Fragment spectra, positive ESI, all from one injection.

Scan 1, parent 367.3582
**big peaks (> 25 %)** 81.0705 [C6H9+] 83.0869 85.0766 95.0861 [C7H11+] 97.1015 [C7H13+] 109.1014 [C8H13+] 123.1171 [C9H15+] 367.3576 [C24H47O2+ precursor]
**mid-size peaks (5–25 %)** 85.0660 [C5H9O+] 85.1019 [C6H13+] 107.0869 111.1183 121.1021 [C9H13+] 137.1338 [C10H17+]
What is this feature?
Tentative composition C24H47O2+. A better scan would help confirm this. Elutes at 6.1 min.

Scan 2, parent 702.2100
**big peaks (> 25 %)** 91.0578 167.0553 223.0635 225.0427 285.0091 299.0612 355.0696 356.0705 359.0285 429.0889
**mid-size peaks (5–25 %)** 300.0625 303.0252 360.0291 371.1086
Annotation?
Likely siloxane background ion. Elutes at 6.1 min.

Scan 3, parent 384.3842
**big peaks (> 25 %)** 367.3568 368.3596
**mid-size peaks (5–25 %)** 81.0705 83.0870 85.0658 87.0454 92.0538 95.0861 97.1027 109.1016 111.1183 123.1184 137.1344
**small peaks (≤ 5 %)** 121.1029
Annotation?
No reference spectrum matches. No formula scored well. Low-mass fragments fit 109.1016 C8H13+, 95.0861 C7H11+, 81.0705 C6H9+. Elutes at 6.1 min.

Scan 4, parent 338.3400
**big peaks (> 25 %)** 81.0705 [C6H9+] 83.0861 [C6H11+] 95.0860 [C7H11+] 97.1016 [C7H13+] 109.1014 [C8H13+] 111.1171 [C8H15+] 121.1013 [C9H13+] 135.1187 149.1344 303.3042 321.3145 338.3419 [C22H44NO+ precursor]
**mid-size peaks (5–25 %)** 100.0762 [C5H10NO+] 114.0916 [C6H12NO+]
Annotation?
Ion C22H44NO+, likely [M+H]+ of C22H43NO; structure open. Elutes at 6.2 min.

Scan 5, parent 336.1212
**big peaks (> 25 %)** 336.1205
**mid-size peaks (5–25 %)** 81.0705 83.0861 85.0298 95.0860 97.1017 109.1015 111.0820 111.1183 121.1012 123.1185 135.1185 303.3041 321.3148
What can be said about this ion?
The ion is C18H19NNaO4+. Another ion of the same compound would help confirm this. Elutes at 6.2 min.

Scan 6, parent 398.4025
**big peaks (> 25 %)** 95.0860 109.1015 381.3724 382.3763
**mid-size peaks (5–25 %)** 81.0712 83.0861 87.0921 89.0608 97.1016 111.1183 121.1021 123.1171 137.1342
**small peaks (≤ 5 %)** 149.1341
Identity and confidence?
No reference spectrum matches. No formula scored well. Low-mass fragments fit 123.1171 C9H15+, 121.1021 C9H13+, 109.1015 C8H13+, 97.1016 C7H13+, 95.0860 C7H11+, 87.0921 C4H11N2+, 83.0861 C6H11+. Elutes at 6.2 min.

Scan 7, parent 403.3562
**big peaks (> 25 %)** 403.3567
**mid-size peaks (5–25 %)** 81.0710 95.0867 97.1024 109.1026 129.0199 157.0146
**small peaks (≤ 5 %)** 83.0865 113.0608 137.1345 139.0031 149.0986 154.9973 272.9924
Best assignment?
Tentative composition C27H47O2+. A better scan would help confirm this. Elutes at 6.3 min.

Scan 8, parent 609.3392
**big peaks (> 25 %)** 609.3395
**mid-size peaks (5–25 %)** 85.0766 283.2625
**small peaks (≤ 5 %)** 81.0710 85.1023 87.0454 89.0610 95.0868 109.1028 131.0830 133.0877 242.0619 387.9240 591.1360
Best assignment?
Tentative composition C34H50NaO8+. A better scan would help confirm this. Elutes at 6.3 min.

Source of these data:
MS platform: Q-Exactive
Run type: pooled QC
Method: Q-Exactive LC-MS/MS
Dataset: 3D-Maize I
MassIVE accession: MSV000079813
